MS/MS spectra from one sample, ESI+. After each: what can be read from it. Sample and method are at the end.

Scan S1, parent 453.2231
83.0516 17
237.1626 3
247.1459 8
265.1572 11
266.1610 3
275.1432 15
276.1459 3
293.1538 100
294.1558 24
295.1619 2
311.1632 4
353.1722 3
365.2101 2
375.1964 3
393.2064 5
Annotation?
Ion formula probably C25H34NaO6+. Another ion of the same compound would help confirm this. RT = 205 s

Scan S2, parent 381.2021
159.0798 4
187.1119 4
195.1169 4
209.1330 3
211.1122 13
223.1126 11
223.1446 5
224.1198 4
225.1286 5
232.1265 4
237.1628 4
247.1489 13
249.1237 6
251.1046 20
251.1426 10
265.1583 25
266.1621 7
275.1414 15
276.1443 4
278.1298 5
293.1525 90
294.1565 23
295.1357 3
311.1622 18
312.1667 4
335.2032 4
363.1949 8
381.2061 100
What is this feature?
Probably not a sample metabolite as such: calcium adduct ion, CaC18H33N2O4+. RT = 205 s

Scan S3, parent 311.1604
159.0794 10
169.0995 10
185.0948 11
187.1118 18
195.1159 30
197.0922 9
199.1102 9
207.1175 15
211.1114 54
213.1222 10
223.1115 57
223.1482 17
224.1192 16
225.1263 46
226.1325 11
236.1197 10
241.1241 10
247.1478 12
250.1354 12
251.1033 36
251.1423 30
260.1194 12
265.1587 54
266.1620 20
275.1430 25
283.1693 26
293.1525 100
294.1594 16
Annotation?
Ranked ion formulas (unconfirmed): C20H23O3+, score 0.56; C13H28O6P+, score 0.35; C18H24NaO3+, score 0.09. If C20H23O3+: fragments: 293.1525 C20H21O2+, 283.1693 C19H23O2+, 275.1430 C20H19O+, 265.1587 C19H21O+, 251.1423 C18H19O+, 251.1033 C17H15O2+, 247.1478 C19H19+, 241.1241 C16H17O2+, 225.1263 C16H17O+, 223.1482 C17H19+, 223.1115 C16H15O+, 211.1114 C15H15O+, 207.1175 C16H15+, 199.1102 C14H15O+, 195.1159 C15H15+, 187.1118 C13H15O+, 185.0948 C13H13O+, 169.0995 C13H13+, 159.0794 C11H11O+. RT = 207 s

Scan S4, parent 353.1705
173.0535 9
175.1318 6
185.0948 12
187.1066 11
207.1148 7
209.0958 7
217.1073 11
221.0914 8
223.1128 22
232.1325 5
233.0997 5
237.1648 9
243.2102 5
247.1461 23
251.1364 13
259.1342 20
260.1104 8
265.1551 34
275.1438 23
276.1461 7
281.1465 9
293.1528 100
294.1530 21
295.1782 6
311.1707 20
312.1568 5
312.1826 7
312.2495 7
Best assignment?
Ion formula probably C22H25O4+. Possibly formed in the source. RT = 208 s.
Peaks:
  185.0948: C13H13O+
  207.1148: C16H15+
  209.0958: C15H13O+
  223.1128: C16H15O+
  237.1648: C18H21+
  247.1461: C19H19+
  259.1342: C16H19O3+ (loss of C6H6O)
  265.1551: C19H21O+ (loss of C3H4O3)
  275.1438: C20H19O+ (loss of C2H6O3)
  293.1528: C20H21O2+ (loss of C2H4O2)

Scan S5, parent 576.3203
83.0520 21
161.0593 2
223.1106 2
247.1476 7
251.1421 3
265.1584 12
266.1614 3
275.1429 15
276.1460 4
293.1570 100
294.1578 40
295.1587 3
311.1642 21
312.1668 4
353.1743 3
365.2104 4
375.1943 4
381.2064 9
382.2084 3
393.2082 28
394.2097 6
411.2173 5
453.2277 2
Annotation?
Tentatively CC=C(C)C(=O)OCC1(C)C2C3C=C(COC(C)=O)CC4(O)C(=O)C(C)=CC4C3(O)C(C)CC21OC(=O)C(C)C or a related isomer (C31H42O9, [M+NH4]+). Likely class: Prenol lipids. RT = 208 s.
Peaks:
  247.1476: C19H19+
  265.1584: C19H21O+
  275.1429: C20H19O+
  293.1570: C13H25O7+
  311.1642: C20H23O3+
  365.2104: C24H29O3+
  381.2064: C24H29O4+
  393.2082: C18H33O9+
  411.2173: C25H31O5+
Candidates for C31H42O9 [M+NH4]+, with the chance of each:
  18% CC=C(C)C(=O)OCC1(C)C2C3C=C(COC(C)=O)CC4(O)C(=O)C(C)=CC4C3(O)C(C)CC21OC(=O)C(C)C
  11% CC=C(C)C(=O)OC12CC(C)C3(O)C(C=C(COC(C)=O)CC4(O)C(=O)C(C)=CC43)C1C2(C)COC(=O)C(C)C
  71% something else

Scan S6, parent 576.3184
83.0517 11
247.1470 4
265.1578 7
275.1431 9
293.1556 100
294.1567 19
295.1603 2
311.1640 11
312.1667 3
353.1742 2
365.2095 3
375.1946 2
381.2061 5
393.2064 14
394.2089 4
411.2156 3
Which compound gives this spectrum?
C31H46NO9+; most likely C31H42O9 as [M+NH4]+. No structure assigned. Likely class: Prenol lipids. A better scan would help confirm this. RT = 210 s.
Peaks:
  265.1578: C19H21O+
  275.1431: C20H19O+
  311.1640: C20H23O3+
  381.2061: C24H29O4+
  393.2064: C18H33O9+
Candidates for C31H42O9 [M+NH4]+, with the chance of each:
  31% CC=C(C)C(=O)OCC1(C)C2C3C=C(COC(C)=O)CC4(O)C(=O)C(C)=CC4C3(O)C(C)CC21OC(=O)C(C)C
  10% CC=C(C)C(=O)OC12CC(C)C3(O)C(C=C(COC(C)=O)CC4(O)C(=O)C(C)=CC43)C1C2(C)COC(=O)C(C)C
  59% something else

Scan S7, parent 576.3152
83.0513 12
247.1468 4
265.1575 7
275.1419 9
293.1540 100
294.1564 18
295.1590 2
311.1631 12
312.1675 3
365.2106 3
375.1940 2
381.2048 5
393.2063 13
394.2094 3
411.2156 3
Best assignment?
Tentatively CC=C(C)C(=O)OCC1(C)C2C3C=C(COC(C)=O)CC4(O)C(=O)C(C)=CC4C3(O)C(C)CC21OC(=O)C(C)C or a related isomer (C31H42O9, [M+NH4]+). Likely class: Prenol lipids. RT = 211 s.
Peaks:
  265.1575: C19H21O+
  275.1419: C20H19O+
  293.1540: C20H21O2+
  311.1631: C20H23O3+
  381.2048: C24H29O4+
Candidates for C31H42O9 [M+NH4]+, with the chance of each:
  18% CC=C(C)C(=O)OCC1(C)C2C3C=C(COC(C)=O)CC4(O)C(=O)C(C)=CC4C3(O)C(C)CC21OC(=O)C(C)C
  11% CC=C(C)C(=O)OC12CC(C)C3(O)C(C=C(COC(C)=O)CC4(O)C(=O)C(C)=CC43)C1C2(C)COC(=O)C(C)C
  71% something else

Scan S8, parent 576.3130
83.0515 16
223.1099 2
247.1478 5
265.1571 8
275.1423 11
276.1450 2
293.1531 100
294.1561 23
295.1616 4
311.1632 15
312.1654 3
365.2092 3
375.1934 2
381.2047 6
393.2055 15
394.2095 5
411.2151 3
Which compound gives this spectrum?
Tentatively CC=C(C)C(=O)OCC1(C)C2C3C=C(COC(C)=O)CC4(O)C(=O)C(C)=CC4C3(O)C(C)CC21OC(=O)C(C)C or a related isomer (C31H42O9, [M+NH4]+). Likely class: Prenol lipids. RT = 212 s.
Peaks:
  247.1478: C19H19+
  265.1571: C19H21O+
  275.1423: C20H19O+
  293.1531: C20H21O2+
  311.1632: C20H23O3+
  381.2047: C24H29O4+
Candidates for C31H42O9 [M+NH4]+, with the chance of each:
  18% CC=C(C)C(=O)OCC1(C)C2C3C=C(COC(C)=O)CC4(O)C(=O)C(C)=CC4C3(O)C(C)CC21OC(=O)C(C)C
  11% CC=C(C)C(=O)OC12CC(C)C3(O)C(C=C(COC(C)=O)CC4(O)C(=O)C(C)=CC43)C1C2(C)COC(=O)C(C)C
  71% something else

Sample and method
Source given for the study: eudicotyledons
Acquired on: Maxis II q-TOF
Preparation in this study: Plant extracts analysed on a Maxis II q-TOF with MS2 acquisition; solvent blanks and pooled QC injections interspersed.
Data set: Various plant parts
Repository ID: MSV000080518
